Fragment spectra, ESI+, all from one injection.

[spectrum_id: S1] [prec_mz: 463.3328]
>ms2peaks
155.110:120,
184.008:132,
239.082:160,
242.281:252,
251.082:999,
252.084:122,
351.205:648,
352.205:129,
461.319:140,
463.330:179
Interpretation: C30H43N2O2+; most likely C30H42N2O2 as [M+H]+. No structure assigned. Elutes at 11.6 min.
Ranked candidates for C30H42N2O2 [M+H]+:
1,4-bis(2-ethylhexylamino)anthracene-9,10-dione, CCCCC(CC)CNc1ccc(NCC(CC)CCCC)c2c1C(=O)c1ccccc1C2=O, p=29%
1,4-bis(octylamino)anthracene-9,10-dione, CCCCCCCCNc1ccc(NCCCCCCCC)c2c1C(=O)c1ccccc1C2=O, p=14%
1-(2-ethylhexylamino)-4-(octylamino)anthracene-9,10-dione, CCCCCCCCNc1ccc(NCC(CC)CCCC)c2c1C(=O)c1ccccc1C2=O, p=6%
1,8-bis(6-methylheptylamino)anthracene-9,10-dione, CC(C)CCCCCNc1cccc2c1C(=O)c1c(NCCCCCC(C)C)cccc1C2=O, p=6%
1,5-bis(octylamino)anthracene-9,10-dione, CCCCCCCCNc1cccc2c1C(=O)c1cccc(NCCCCCCCC)c1C2=O, p=5%
none of these, p=40%
Peak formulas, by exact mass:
239.082 = C14H11N2O2+
251.082 = C15H11N2O2+
351.205 = C22H27N2O2+
463.330 = C30H43N2O2+ (precursor)

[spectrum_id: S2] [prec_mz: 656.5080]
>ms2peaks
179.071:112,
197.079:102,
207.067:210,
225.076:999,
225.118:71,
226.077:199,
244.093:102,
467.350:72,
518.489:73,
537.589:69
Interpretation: Ion formula probably C37H70NO8+. This scan alone may not settle the call. Elutes at 11.6 min.
Peak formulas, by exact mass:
179.071 = C10H11O3+
197.079 = C10H13O4+
207.067 = C14H9NO+•
225.076 = C11H13O5+
244.093 = C11H16O6+•
518.489 = C34H64NO2+

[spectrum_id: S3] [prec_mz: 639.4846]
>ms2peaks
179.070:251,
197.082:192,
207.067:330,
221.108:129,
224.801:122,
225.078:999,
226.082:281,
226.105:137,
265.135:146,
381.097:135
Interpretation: Ion formula probably C37H67O8+. Another ion of the same compound would help confirm this. Elutes at 11.7 min.

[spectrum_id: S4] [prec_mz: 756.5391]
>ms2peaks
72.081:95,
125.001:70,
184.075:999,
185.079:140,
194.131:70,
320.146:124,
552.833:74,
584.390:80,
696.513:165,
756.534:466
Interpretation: Precursor loses C2H4O2 to 696.513. Fragments with one fitting formula: 72.081 C4H10N+. Elutes at 11.9 min.

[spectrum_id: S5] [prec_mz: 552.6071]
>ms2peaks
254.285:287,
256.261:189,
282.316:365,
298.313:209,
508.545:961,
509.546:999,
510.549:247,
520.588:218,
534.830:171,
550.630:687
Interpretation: Ion formula probably C37H78NO+. This scan alone may not settle the call. Some main peaks are unassigned, so the spectrum may be mixed. Elutes at 12.4 min.

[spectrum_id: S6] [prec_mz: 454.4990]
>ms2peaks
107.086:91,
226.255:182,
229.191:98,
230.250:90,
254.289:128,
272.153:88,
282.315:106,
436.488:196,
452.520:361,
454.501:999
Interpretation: Ion formula probably C30H64NO+. This scan alone may not settle the call. Elutes at 12.4 min.

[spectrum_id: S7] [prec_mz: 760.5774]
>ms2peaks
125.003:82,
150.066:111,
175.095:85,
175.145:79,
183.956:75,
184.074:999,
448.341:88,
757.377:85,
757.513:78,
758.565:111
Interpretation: Tentatively the lipid PC 34:2 (C42H80NO8P, [M+H]+). The selected precursor is its M+2 isotope peak. Elutes at 12.5 min.

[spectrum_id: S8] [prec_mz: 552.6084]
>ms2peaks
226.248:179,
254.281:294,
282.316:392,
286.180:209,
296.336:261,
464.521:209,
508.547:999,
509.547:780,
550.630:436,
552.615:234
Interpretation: Ion formula probably C37H78NO+. Some main peaks are unassigned, so the spectrum may be mixed. Elutes at 12.6 min.

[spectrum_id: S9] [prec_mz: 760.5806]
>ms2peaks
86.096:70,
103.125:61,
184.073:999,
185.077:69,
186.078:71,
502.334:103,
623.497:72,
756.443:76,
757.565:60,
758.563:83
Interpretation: Likely the lipid PC 34:1 (C42H82NO8P, [M+H]+). Elutes at 12.7 min.
Peak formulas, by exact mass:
86.096 = C5H12N+
184.073 = C5H15NO4P+

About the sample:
Species: Pseudomonas aeruginosa
Mass spectrometer: maXis
Sample: strain: PACF09; treatment: no bicarbonate (control)
Dataset: Bicarbonate and Pseudomonas 3D
